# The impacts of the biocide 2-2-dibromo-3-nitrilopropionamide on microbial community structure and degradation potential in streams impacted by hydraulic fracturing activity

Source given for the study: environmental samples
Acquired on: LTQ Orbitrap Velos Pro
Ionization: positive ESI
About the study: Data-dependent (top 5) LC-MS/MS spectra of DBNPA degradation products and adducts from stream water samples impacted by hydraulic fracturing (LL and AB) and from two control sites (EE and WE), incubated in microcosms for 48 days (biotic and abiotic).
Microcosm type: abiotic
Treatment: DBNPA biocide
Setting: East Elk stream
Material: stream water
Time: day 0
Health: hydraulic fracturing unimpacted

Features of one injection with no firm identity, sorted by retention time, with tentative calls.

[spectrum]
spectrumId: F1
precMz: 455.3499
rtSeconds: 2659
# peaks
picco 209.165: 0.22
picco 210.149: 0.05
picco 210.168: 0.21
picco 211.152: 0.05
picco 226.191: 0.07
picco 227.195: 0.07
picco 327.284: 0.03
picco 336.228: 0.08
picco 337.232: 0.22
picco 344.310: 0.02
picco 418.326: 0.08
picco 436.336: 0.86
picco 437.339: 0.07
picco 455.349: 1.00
Best ion formula, uncertain: C24H45N4O4+. What was isolated is the M+2 isotope of that ion.

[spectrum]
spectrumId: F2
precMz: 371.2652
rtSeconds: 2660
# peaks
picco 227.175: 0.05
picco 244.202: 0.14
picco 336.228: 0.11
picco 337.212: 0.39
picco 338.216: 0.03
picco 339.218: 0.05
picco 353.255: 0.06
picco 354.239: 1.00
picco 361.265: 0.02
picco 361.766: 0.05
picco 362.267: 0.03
[M+H]+ of C18H34N4O4; a weak lead is N'-[6-[(6-amino-6-oxohexanoyl)amino]hexyl]hexanediamide, NC(=O)CCCCC(=O)NCCCCCCNC(=O)CCCCC(N)=O or something close to it.
Peak formulas, by exact mass: m/z 227.175 C12H23N2O2+ (C6H12N2O2 lost) | m/z 244.202 C12H26N3O2+ (C6H9NO2 lost) | m/z 336.228 C18H30N3O3+ (H2O + NH3 lost) | m/z 353.255 C18H33N4O3+ (H2O lost) | m/z 354.239 C18H32N3O4+ (NH3 lost)
Structure candidates for C18H34N4O4 [M+H]+, most likely first: N'-[6-[(6-amino-6-oxohexanoyl)amino]hexyl]hexanediamide, NC(=O)CCCCC(=O)NCCCCCCNC(=O)CCCCC(N)=O, p=0.22 | none of these, p=0.78

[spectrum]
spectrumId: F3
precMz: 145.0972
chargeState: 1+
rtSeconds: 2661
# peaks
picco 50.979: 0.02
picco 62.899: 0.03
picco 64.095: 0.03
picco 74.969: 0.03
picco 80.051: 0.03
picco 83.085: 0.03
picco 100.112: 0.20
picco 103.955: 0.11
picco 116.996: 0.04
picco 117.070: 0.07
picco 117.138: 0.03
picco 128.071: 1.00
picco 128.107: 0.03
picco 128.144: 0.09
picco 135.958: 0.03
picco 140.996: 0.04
Tentatively Adipamide, NC(=O)CCCCC(N)=O (C6H12N2O2, [M+H]+).
Peak formulas, by exact mass: m/z 128.071 C6H10NO2+ (NH3 lost)
Structure candidates for C6H12N2O2 [M+H]+, most likely first: Adipamide, NC(=O)CCCCC(N)=O, p=0.64 | none of these, p=0.36

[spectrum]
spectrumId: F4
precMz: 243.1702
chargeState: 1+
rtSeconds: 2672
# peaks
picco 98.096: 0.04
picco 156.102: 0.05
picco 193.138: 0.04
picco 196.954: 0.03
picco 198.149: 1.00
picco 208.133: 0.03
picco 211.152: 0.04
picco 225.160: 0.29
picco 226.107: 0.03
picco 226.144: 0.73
Best ion formula, uncertain: C12H23N2O3+. The call may need more than this one scan.
Peak formulas, by exact mass: m/z 156.102 C8H14NO2+ (C4H9NO lost) | m/z 198.149 C11H20NO2+ (CH3NO lost) | m/z 225.160 C12H21N2O2+ (H2O lost) | m/z 226.144 C12H20NO3+ (NH3 lost)

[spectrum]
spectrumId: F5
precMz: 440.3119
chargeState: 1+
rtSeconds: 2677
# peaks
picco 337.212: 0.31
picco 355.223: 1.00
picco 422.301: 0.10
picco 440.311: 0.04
Best ion formula, uncertain: C23H42N3O5+.
Peak formulas, by exact mass: m/z 337.212 C18H29N2O4+ (C5H13NO lost) | m/z 355.223 C18H31N2O5+ (C5H11N lost) | m/z 422.301 C23H40N3O4+ (H2O lost) | m/z 440.311 precursor

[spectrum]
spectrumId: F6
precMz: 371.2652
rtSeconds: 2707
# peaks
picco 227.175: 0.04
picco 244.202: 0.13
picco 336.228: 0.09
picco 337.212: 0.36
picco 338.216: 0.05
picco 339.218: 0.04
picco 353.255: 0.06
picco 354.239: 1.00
[M+H]+ of C18H34N4O4; a weak lead is N'-[6-[(6-amino-6-oxohexanoyl)amino]hexyl]hexanediamide, NC(=O)CCCCC(=O)NCCCCCCNC(=O)CCCCC(N)=O or something close to it.
Peak formulas, by exact mass: m/z 227.175 C12H23N2O2+ (C6H12N2O2 lost) | m/z 244.202 C12H26N3O2+ (C6H9NO2 lost) | m/z 336.228 C18H30N3O3+ (H2O + NH3 lost) | m/z 353.255 C18H33N4O3+ (H2O lost) | m/z 354.239 C18H32N3O4+ (NH3 lost)
Structure candidates for C18H34N4O4 [M+H]+, most likely first: N'-[6-[(6-amino-6-oxohexanoyl)amino]hexyl]hexanediamide, NC(=O)CCCCC(=O)NCCCCCCNC(=O)CCCCC(N)=O, p=0.23 | none of these, p=0.77

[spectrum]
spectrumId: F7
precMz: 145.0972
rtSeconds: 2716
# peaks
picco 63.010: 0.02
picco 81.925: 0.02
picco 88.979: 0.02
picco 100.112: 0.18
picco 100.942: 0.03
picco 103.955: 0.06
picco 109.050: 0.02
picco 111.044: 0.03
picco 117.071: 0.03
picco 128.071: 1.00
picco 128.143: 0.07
Tentatively Adipamide, NC(=O)CCCCC(N)=O (C6H12N2O2, [M+H]+).
Peak formulas, by exact mass: m/z 128.071 C6H10NO2+ (NH3 lost)
Structure candidates for C6H12N2O2 [M+H]+, most likely first: Adipamide, NC(=O)CCCCC(N)=O, p=0.65 | none of these, p=0.35

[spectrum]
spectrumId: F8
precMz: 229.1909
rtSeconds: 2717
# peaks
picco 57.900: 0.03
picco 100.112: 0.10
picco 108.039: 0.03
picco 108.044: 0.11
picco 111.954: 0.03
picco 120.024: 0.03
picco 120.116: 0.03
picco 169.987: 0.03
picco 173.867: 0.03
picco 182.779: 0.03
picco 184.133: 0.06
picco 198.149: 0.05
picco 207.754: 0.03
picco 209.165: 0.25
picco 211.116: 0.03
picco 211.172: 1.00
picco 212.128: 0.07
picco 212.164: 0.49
Precursor loses NH3 to 212.164. Small ions: 100.112 C6H14N+. No confident formula. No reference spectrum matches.

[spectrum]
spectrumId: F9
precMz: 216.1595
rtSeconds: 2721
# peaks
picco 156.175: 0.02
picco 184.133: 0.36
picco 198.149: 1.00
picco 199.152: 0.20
C11H22NO3+; most likely C11H21NO3 as [M+H]+. No structure assigned.
Peak formulas, by exact mass: m/z 184.133 C10H18NO2+ (CH4O lost) | m/z 198.149 C11H20NO2+ (H2O lost)

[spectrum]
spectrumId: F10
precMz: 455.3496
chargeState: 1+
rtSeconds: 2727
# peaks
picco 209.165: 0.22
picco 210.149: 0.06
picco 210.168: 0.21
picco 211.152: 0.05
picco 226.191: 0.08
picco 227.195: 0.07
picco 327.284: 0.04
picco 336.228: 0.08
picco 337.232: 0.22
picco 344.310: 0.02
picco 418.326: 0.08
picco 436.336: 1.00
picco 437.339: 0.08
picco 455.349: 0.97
Best ion formula, uncertain: C24H45N4O4+. What was isolated is the M+2 isotope of that ion.

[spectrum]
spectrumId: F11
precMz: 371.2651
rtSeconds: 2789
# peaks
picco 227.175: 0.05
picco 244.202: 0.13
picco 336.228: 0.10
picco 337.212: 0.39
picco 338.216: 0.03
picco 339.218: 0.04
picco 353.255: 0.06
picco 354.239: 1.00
[M+H]+ of C18H34N4O4; a weak lead is N'-[6-[(6-amino-6-oxohexanoyl)amino]hexyl]hexanediamide, NC(=O)CCCCC(=O)NCCCCCCNC(=O)CCCCC(N)=O or something close to it.
Peak formulas, by exact mass: m/z 227.175 C12H23N2O2+ (C6H12N2O2 lost) | m/z 244.202 C12H26N3O2+ (C6H9NO2 lost) | m/z 336.228 C18H30N3O3+ (H2O + NH3 lost) | m/z 353.255 C18H33N4O3+ (H2O lost) | m/z 354.239 C18H32N3O4+ (NH3 lost)
Structure candidates for C18H34N4O4 [M+H]+, most likely first: N'-[6-[(6-amino-6-oxohexanoyl)amino]hexyl]hexanediamide, NC(=O)CCCCC(=O)NCCCCCCNC(=O)CCCCC(N)=O, p=0.23 | none of these, p=0.77

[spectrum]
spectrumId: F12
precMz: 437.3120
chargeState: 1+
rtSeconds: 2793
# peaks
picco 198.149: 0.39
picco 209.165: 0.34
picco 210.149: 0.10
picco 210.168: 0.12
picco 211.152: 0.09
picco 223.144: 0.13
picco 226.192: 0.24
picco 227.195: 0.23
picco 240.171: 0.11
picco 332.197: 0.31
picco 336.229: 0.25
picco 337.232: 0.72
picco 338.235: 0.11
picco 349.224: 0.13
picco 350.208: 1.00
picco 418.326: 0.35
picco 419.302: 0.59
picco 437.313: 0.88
Best ion formula, uncertain: C23H41N4O4+.
Peak formulas, by exact mass: m/z 198.149 C11H20NO2+ | m/z 209.165 C12H21N2O+ | m/z 210.149 C12H20NO2+ | m/z 223.144 C12H19N2O2+ | m/z 226.192 C12H24N3O+ | m/z 240.171 C12H22N3O2+ (C11H19NO2 lost) | m/z 332.197 C20H28O4+• | m/z 336.229 C18H30N3O3+ (C5H11NO lost) | m/z 349.224 C18H29N4O3+ (C5H12O lost) | m/z 350.208 C18H28N3O4+ (C5H13N lost) | m/z 419.302 C23H39N4O3+ (H2O lost) | m/z 437.313 precursor

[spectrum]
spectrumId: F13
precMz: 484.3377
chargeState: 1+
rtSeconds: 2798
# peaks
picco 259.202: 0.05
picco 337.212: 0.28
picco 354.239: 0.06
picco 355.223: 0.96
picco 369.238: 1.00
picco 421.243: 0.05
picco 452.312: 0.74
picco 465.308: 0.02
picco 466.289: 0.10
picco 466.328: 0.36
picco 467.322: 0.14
Precursor loses H2O to 466.328, CH4O to 452.312. Candidate ion formulas, none certain: C23H51NO7P+ (75% of fragment height); C25H46N3O6+ (81% of fragment height). Top candidate: [M+H]+ of C23H50NO7P. Assuming C23H51NO7P+: fragments: 466.328 C23H49NO6P+, 452.312 C22H47NO6P+, 369.238 C17H38O6P+, 355.223 C16H36O6P+, 354.239 C16H37NO5P+, 337.212 C16H34O5P+. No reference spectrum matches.

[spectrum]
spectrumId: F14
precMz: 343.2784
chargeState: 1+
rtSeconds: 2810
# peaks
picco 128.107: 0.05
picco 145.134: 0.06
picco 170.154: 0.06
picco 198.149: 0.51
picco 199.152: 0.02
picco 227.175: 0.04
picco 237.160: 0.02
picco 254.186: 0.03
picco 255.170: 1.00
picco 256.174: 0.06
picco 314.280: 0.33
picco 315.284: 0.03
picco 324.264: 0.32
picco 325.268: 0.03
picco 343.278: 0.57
C18H36N3O3+; most likely C18H35N3O3 as [M+H]+. No structure assigned. What was isolated is the M+1 isotope of that ion.

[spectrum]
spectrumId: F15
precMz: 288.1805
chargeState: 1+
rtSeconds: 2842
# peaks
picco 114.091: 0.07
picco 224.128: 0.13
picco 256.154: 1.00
C14H26NO5+; most likely C14H25NO5 as [M+H]+. No structure assigned.
Peak formulas, by exact mass: m/z 114.091 C6H12NO+ (C8H14O4 lost) | m/z 224.128 C12H18NO3+ (C2H8O2 lost) | m/z 256.154 C13H22NO4+ (CH4O lost)

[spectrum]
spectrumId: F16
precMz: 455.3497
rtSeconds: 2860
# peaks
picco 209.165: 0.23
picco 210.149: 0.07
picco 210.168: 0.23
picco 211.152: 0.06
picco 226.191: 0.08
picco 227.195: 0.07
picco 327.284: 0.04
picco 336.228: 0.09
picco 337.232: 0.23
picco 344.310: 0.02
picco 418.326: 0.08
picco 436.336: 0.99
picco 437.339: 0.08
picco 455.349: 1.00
Best ion formula, uncertain: C24H45N4O4+. What was isolated is the M+2 isotope of that ion.

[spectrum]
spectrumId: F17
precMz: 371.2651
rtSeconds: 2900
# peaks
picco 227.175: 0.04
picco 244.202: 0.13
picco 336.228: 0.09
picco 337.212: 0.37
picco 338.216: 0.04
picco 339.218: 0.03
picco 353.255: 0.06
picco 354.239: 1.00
[M+H]+ of C18H34N4O4; a weak lead is N'-[6-[(6-amino-6-oxohexanoyl)amino]hexyl]hexanediamide, NC(=O)CCCCC(=O)NCCCCCCNC(=O)CCCCC(N)=O or something close to it.
Peak formulas, by exact mass: m/z 227.175 C12H23N2O2+ (C6H12N2O2 lost) | m/z 244.202 C12H26N3O2+ (C6H9NO2 lost) | m/z 336.228 C18H30N3O3+ (H2O + NH3 lost) | m/z 353.255 C18H33N4O3+ (H2O lost) | m/z 354.239 C18H32N3O4+ (NH3 lost)
Structure candidates for C18H34N4O4 [M+H]+, most likely first: N'-[6-[(6-amino-6-oxohexanoyl)amino]hexyl]hexanediamide, NC(=O)CCCCC(=O)NCCCCCCNC(=O)CCCCC(N)=O, p=0.23 | none of these, p=0.77

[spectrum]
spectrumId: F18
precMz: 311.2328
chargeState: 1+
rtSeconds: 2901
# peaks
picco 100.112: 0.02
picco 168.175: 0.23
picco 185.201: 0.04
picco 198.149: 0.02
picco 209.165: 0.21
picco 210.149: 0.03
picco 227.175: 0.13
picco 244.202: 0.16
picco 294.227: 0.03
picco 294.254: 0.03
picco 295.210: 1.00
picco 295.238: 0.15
The ion is C17H31N2O3+. This ion alone may not settle the call. Some main peaks are unassigned, so the spectrum may be mixed.

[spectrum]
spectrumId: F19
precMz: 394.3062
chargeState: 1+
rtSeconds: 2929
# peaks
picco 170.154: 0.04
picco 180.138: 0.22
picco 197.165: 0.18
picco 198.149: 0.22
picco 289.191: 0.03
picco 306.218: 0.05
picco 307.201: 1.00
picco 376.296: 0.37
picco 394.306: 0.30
C22H40N3O3+; most likely C22H39N3O3 as [M+H]+. No structure assigned.
Peak formulas, by exact mass: m/z 170.154 C10H20NO+ | m/z 180.138 C11H18NO+ | m/z 197.165 C11H21N2O+ (C11H19NO2 lost) | m/z 198.149 C11H20NO2+ (C11H20N2O lost) | m/z 306.218 C17H28N3O2+ (C5H12O lost) | m/z 307.201 C17H27N2O3+ (C5H13N lost) | m/z 376.296 C22H38N3O2+ (H2O lost) | m/z 394.306 precursor

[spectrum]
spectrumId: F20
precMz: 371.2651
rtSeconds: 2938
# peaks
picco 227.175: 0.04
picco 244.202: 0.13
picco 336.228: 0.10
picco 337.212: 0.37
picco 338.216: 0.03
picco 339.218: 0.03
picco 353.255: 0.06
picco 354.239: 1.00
[M+H]+ of C18H34N4O4; a weak lead is N'-[6-[(6-amino-6-oxohexanoyl)amino]hexyl]hexanediamide, NC(=O)CCCCC(=O)NCCCCCCNC(=O)CCCCC(N)=O or something close to it.
Peak formulas, by exact mass: m/z 244.202 C12H26N3O2+ (C6H9NO2 lost) | m/z 336.228 C18H30N3O3+ (H2O + NH3 lost) | m/z 353.255 C18H33N4O3+ (H2O lost) | m/z 354.239 C18H32N3O4+ (NH3 lost)
Structure candidates for C18H34N4O4 [M+H]+, most likely first: N'-[6-[(6-amino-6-oxohexanoyl)amino]hexyl]hexanediamide, NC(=O)CCCCC(=O)NCCCCCCNC(=O)CCCCC(N)=O, p=0.23 | none of these, p=0.77

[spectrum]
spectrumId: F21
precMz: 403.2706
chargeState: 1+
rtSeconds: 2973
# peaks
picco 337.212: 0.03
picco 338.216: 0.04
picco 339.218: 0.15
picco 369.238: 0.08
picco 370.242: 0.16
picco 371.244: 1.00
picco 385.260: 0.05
Best ion formula, uncertain: C20H37N2O6+. What was isolated is the M+2 isotope of that ion.

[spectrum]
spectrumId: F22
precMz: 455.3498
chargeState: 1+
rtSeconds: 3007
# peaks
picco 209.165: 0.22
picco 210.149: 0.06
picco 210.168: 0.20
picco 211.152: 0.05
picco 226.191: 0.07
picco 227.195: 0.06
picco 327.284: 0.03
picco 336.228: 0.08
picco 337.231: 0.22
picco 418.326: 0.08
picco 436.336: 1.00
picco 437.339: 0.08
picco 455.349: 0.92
Best ion formula, uncertain: C24H45N4O4+. What was isolated is the M+2 isotope of that ion.

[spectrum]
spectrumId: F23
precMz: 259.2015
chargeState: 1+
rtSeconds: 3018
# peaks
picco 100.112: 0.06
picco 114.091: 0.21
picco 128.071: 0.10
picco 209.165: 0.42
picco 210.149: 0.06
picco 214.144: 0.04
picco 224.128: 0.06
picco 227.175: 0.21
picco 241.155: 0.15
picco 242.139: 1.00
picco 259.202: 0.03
C13H27N2O3+; most likely C13H26N2O3 as [M+H]+. No structure assigned. Some main peaks are unassigned, so the spectrum may be mixed.

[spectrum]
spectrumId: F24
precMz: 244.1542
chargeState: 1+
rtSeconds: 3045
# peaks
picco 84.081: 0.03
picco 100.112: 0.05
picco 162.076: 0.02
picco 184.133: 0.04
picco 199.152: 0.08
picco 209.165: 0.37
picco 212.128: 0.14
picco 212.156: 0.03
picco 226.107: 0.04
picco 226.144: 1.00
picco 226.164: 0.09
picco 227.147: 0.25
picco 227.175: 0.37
Best ion formula, uncertain: C12H22NO4+.
Peak formulas, by exact mass: m/z 100.112 C6H14N+ (C6H8O4 lost) | m/z 212.128 C11H18NO3+ (CH4O lost) | m/z 226.144 C12H20NO3+ (H2O lost)

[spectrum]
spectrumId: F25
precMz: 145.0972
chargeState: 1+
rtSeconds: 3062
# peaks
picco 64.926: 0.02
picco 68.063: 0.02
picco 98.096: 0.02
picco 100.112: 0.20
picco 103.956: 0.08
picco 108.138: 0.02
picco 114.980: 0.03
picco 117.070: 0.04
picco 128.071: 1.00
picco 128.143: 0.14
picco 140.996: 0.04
Tentatively Adipamide, NC(=O)CCCCC(N)=O (C6H12N2O2, [M+H]+).
Peak formulas, by exact mass: m/z 128.071 C6H10NO2+ (NH3 lost)
Structure candidates for C6H12N2O2 [M+H]+, most likely first: Adipamide, NC(=O)CCCCC(N)=O, p=0.65 | none of these, p=0.35
